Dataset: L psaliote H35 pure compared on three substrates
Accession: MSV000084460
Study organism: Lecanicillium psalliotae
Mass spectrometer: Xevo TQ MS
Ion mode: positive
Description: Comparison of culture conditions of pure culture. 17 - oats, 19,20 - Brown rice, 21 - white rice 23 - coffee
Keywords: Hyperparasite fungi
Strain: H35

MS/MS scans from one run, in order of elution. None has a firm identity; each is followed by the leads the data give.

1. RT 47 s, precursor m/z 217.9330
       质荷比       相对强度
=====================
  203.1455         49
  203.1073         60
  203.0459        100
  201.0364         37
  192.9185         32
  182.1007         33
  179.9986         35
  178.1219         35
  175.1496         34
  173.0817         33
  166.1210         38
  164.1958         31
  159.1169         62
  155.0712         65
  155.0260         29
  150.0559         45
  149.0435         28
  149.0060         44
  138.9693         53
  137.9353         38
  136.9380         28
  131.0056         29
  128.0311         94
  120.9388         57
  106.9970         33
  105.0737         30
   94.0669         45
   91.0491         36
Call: No annotation.

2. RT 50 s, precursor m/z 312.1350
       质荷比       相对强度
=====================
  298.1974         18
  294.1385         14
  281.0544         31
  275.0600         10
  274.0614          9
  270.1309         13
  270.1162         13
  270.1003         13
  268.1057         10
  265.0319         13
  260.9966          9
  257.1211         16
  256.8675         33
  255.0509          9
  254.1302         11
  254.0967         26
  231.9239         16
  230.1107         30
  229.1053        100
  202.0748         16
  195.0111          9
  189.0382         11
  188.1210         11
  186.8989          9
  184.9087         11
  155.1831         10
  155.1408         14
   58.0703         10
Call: Ion formula probably C17H18N3O3+. Some main peaks are unassigned, so the spectrum may be mixed.

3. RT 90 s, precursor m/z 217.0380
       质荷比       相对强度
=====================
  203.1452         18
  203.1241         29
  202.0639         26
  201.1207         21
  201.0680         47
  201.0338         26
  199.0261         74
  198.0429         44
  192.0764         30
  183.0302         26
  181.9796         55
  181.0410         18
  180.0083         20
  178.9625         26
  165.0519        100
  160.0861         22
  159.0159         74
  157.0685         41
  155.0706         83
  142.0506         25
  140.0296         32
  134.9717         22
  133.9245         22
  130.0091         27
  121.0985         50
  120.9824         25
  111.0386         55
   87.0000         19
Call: Low-mass fragments fit 142.0506 C6H8NO3+.

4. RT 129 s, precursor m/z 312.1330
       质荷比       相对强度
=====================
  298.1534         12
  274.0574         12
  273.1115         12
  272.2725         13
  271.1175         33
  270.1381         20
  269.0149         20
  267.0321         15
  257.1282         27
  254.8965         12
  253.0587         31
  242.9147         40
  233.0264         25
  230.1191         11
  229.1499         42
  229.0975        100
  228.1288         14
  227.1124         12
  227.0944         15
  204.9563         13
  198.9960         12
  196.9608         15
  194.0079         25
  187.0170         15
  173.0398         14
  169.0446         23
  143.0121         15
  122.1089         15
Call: Precursor loses C3H9N to 253.0587.

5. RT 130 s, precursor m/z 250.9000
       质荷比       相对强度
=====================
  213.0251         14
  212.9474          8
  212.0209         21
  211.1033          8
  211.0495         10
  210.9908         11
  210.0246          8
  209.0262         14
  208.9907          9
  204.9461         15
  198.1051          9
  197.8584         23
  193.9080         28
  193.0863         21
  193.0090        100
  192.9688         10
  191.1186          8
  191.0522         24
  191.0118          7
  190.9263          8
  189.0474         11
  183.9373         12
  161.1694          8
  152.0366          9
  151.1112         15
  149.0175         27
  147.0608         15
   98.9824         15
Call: Unassigned.

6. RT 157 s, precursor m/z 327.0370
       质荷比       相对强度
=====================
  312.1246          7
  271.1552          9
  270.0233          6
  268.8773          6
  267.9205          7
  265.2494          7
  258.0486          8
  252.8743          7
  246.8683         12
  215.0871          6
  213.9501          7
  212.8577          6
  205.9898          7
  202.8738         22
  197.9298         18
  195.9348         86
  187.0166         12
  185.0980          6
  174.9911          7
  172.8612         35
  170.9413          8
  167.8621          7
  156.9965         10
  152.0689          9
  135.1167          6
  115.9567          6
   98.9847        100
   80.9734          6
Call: Reads as inorganic or metal-containing ion. (p = 0.65)

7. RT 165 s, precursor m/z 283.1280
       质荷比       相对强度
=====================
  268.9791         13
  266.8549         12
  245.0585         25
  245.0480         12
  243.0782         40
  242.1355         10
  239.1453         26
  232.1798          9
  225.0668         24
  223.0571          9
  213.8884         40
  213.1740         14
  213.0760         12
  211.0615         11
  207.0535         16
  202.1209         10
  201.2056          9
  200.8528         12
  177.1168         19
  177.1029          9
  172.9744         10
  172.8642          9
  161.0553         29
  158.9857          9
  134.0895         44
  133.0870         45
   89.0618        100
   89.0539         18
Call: Ion formula probably C11H20N2NaO5+. The call may need more than this one scan. Some main peaks are unassigned, so the spectrum may be mixed.

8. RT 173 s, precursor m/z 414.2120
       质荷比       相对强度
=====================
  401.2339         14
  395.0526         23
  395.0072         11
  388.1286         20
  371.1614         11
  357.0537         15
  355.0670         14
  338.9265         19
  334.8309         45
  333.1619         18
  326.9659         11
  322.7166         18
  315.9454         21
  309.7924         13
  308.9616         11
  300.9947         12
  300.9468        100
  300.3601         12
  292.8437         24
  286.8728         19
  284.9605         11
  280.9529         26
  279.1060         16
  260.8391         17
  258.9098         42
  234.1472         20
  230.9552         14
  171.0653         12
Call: Precursor loses C6H12O6 to 234.1472.

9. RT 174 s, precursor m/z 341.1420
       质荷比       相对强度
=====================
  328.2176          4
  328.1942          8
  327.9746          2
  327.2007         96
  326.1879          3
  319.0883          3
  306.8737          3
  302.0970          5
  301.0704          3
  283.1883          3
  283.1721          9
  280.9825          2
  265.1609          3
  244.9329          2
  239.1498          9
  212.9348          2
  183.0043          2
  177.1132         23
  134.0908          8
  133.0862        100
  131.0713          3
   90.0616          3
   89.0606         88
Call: Low-mass fragments fit 133.0862 C6H13O3+, 89.0606 C4H9O2+. Often a marker: 133.0862 (polyethylene glycol unit), 89.0606 (polyethylene glycol unit); isomers are possible.

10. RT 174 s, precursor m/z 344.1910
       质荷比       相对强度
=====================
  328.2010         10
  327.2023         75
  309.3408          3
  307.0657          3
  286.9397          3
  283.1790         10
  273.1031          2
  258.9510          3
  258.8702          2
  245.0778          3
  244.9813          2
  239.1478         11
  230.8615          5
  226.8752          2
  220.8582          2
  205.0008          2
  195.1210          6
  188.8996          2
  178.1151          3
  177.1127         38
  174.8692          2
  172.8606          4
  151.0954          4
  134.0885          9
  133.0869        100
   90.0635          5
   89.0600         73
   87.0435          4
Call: Low-mass fragments fit 133.0869 C6H13O3+, 89.0600 C4H9O2+. Often a marker: 133.0869 (polyethylene glycol unit), 89.0600 (polyethylene glycol unit); isomers are possible.

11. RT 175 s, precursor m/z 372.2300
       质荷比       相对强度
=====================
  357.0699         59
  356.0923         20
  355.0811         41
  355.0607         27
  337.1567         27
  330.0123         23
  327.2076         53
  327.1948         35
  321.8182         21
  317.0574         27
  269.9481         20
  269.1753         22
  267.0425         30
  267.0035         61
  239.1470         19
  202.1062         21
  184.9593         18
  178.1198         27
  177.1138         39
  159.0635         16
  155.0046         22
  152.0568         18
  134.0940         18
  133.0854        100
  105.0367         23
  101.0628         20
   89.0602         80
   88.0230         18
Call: Precursor loses CH3NO to 327.2076. Low-mass fragments fit 89.0602 C4H9O2+. Often a marker: 89.0602 (polyethylene glycol unit); isomers are possible.

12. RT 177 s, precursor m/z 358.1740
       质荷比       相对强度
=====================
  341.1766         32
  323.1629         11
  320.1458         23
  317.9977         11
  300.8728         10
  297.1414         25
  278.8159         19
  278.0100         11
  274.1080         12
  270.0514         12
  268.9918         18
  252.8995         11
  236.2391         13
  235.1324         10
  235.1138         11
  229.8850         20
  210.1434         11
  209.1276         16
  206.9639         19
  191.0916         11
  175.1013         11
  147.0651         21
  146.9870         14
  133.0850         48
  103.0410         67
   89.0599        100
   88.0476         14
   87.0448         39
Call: Low-mass fragments fit 89.0599 C4H9O2+, 87.0448 C4H7O2+. Often a marker: 89.0599 (polyethylene glycol unit); isomers are possible.

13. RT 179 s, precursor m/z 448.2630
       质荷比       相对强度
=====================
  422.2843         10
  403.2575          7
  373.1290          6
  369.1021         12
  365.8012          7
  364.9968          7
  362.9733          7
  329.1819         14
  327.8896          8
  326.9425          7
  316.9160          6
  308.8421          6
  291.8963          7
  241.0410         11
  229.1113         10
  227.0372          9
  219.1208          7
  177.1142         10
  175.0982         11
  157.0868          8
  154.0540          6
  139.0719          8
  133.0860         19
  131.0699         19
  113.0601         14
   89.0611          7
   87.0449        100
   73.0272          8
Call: Low-mass fragments fit 157.0868 C8H13O3+, 133.0860 C6H13O3+, 113.0601 C6H9O2+, 87.0449 C4H7O2+. Often a marker: 133.0860 (polyethylene glycol unit); isomers are possible.

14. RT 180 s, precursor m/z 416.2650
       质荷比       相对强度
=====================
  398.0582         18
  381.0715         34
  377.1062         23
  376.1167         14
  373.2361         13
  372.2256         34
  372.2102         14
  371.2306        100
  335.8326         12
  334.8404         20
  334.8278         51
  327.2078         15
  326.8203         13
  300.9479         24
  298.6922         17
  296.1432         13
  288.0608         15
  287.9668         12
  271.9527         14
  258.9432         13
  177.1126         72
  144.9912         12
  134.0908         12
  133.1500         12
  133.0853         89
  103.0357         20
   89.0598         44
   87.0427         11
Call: Ion formula probably C21H38NO7+. Some main peaks are unassigned, so the spectrum may be mixed.

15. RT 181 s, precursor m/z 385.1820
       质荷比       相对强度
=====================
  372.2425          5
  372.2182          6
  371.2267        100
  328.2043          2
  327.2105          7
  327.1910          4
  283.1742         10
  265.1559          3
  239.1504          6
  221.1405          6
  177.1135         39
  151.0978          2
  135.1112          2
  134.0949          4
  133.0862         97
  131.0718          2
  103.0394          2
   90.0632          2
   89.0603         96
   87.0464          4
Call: Low-mass fragments fit 133.0862 C6H13O3+, 89.0603 C4H9O2+. Often a marker: 133.0862 (polyethylene glycol unit), 89.0603 (polyethylene glycol unit); isomers are possible.

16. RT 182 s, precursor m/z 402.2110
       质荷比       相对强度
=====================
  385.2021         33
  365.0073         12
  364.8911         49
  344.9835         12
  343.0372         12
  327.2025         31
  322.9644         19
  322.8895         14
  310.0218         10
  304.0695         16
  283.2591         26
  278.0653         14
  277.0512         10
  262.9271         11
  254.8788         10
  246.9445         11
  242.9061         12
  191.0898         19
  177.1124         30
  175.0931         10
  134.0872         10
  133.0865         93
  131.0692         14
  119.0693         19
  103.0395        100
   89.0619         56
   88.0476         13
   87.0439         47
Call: Low-mass fragments fit 133.0865 C6H13O3+, 103.0395 C4H7O3+, 87.0439 C4H7O2+. Often a marker: 133.0865 (polyethylene glycol unit); isomers are possible.

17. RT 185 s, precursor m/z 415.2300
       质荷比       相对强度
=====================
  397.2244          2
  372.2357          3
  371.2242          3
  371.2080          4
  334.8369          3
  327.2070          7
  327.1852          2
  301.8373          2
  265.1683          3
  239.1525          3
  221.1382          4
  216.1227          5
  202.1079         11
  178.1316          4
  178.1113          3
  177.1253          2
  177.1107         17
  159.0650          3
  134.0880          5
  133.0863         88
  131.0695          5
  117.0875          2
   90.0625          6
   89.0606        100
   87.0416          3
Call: Low-mass fragments fit 133.0863 C6H13O3+, 89.0606 C4H9O2+. Often a marker: 133.0863 (polyethylene glycol unit), 89.0606 (polyethylene glycol unit); isomers are possible.

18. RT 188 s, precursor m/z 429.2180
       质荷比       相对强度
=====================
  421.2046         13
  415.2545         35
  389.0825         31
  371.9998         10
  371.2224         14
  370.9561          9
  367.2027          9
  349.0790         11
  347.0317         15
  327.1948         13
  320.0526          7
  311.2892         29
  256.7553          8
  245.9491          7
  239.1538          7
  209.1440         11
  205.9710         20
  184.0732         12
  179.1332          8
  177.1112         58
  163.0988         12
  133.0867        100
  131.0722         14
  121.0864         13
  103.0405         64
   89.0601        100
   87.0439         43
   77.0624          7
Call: Low-mass fragments fit 133.0867 C6H13O3+, 121.0864 C5H13O3+, 89.0601 C4H9O2+, 87.0439 C4H7O2+. Often a marker: 133.0867 (polyethylene glycol unit), 89.0601 (polyethylene glycol unit); isomers are possible.

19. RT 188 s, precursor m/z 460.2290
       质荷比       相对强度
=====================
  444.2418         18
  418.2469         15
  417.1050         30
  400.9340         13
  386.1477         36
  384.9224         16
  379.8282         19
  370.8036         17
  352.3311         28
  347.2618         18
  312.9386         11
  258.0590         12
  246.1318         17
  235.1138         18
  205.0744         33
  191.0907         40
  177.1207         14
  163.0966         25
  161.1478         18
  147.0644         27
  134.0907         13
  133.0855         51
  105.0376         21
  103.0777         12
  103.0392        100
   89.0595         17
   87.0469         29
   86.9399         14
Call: Low-mass fragments fit 103.0392 C4H7O3+, 89.0595 C4H9O2+. Often a marker: 89.0595 (polyethylene glycol unit); isomers are possible.
